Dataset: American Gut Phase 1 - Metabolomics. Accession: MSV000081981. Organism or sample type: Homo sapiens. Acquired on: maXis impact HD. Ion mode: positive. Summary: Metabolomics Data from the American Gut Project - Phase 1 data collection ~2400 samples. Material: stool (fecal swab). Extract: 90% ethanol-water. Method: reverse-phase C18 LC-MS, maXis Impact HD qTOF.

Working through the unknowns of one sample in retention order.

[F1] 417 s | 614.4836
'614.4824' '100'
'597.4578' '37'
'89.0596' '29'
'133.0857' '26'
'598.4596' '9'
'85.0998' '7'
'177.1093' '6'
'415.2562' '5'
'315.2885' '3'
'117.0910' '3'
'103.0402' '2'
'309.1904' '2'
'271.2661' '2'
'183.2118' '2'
Tentatively CCCCCCCCCCCCCOCCOCCOCCOCCOCCOCCOCCOCCOCCO or a related isomer (C31H64O10, [M+NH4]+). Class: Organooxygen compounds. Estimated probability 0.51.
Chance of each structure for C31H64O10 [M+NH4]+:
CCCCCCCCCCCCCOCCOCCOCCOCCOCCOCCOCCOCCOCCO, p=37%
CC(C)CCCCCCCCCCOCCOCCOCCOCCOCCOCCOCCOCCOCCO, p=6%
CCCCCCCCCCC(C)COCCOCCOCCOCCOCCOCCOCCOCCOCCO, p=4%
something else, p=53%
Peaks:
614.4824: C31H68NO10+ precursor
597.4578: C31H65O10+ (NH3 lost)
315.2885: C19H39O3+
309.1904: C14H29O7+
117.0910: C6H13O2+
89.0596: C4H9O2+

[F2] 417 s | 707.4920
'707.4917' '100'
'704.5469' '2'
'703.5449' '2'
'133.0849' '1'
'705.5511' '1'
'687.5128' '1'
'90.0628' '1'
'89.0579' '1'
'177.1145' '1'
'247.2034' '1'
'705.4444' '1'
Best ion formula, uncertain: C35H72NaO12+. Another ion of the same compound would help confirm this.

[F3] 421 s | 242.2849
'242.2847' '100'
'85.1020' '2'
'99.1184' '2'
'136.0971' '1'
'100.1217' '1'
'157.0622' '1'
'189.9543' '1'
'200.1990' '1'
Best ion formula, uncertain: C16H36N+.

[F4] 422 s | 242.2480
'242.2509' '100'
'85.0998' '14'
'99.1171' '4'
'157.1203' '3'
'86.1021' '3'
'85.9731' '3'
Best ion formula, uncertain: C15H32NO+.

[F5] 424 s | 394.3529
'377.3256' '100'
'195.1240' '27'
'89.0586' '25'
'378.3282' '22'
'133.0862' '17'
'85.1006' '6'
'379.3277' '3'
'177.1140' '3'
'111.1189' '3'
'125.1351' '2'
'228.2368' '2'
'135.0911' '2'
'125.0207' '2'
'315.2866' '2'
Likely formula C21H44O5 ([M+NH4]+, ion C21H48NO5+). Class: Organooxygen compounds. Estimated probability 0.90.
Chance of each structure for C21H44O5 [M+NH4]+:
2-[2-[2-(2-tridecoxyethoxy)ethoxy]ethoxy]ethanol, CCCCCCCCCCCCCOCCOCCOCCOCCO, p=25%
2-[2-[2-[2-(11-methyldodecoxy)ethoxy]ethoxy]ethoxy]ethanol, CC(C)CCCCCCCCCCOCCOCCOCCOCCO, p=3%
something else, p=72%
Peaks:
377.3256: C21H45O5+ (NH3 lost)
85.1006: C6H13+

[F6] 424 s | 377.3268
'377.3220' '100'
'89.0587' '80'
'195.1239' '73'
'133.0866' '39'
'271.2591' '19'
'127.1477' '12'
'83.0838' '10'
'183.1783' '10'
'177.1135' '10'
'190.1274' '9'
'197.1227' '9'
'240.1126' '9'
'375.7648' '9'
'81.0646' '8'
Low-mass fragments fit 127.1477 C9H19+, 89.0587 C4H9O2+. Commonly read as 89.0587 (polyethylene glycol unit), though other structures fit.

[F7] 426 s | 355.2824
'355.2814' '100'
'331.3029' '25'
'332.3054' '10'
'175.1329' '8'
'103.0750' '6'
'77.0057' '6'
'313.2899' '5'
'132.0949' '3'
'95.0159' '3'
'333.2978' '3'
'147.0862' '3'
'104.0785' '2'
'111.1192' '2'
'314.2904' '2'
Best ion formula, uncertain: C21H39O4+. This scan alone may not settle the call.

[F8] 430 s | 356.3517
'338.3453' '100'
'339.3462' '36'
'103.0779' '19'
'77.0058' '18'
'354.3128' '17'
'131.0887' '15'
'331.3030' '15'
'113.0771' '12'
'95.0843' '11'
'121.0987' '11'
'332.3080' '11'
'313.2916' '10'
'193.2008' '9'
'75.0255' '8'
Ion formula C22H46NO2+; adduct and structure open.

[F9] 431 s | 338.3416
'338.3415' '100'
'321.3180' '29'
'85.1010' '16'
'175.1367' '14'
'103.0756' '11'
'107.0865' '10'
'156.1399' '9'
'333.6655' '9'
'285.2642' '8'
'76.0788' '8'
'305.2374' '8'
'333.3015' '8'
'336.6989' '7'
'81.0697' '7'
Ion formula C22H44NO+; adduct and structure open. This scan alone may not settle the call.

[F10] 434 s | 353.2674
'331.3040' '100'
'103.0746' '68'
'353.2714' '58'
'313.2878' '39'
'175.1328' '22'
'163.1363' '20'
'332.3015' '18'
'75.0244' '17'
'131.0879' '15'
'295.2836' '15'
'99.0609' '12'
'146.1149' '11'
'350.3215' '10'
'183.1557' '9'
Unknown.

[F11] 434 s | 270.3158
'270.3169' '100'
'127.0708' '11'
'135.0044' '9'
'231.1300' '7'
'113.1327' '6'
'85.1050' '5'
Ion formula C18H40N+; adduct and structure open.

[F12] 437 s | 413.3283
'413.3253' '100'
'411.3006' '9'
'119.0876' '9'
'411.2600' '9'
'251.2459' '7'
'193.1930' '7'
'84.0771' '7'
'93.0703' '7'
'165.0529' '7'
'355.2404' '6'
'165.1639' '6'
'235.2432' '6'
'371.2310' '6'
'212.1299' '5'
Best ion formula, uncertain: C24H45O5+. This scan alone may not settle the call.

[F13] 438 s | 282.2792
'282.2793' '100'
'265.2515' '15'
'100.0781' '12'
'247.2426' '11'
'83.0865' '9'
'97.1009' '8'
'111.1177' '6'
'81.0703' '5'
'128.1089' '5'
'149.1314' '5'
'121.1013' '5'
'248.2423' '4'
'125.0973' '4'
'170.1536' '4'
Probably FA 18:1 amide, C18H35NO, as [M+H]+.

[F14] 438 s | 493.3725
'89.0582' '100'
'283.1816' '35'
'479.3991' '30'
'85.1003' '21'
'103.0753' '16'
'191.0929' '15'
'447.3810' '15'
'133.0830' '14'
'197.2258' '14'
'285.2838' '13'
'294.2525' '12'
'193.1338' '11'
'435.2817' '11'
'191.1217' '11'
Best ion formula, uncertain: C26H53O8+. Much of the strong signal is not assigned to this ion.

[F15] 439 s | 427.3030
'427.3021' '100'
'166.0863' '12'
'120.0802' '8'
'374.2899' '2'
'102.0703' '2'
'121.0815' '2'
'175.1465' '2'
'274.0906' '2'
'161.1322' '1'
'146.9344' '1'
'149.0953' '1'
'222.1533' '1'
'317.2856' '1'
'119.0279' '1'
Low-mass fragments fit 161.1322 C12H17+, 120.0802 C8H10N+. Commonly read as 120.0802 (phenylalanine immonium), though other structures fit.
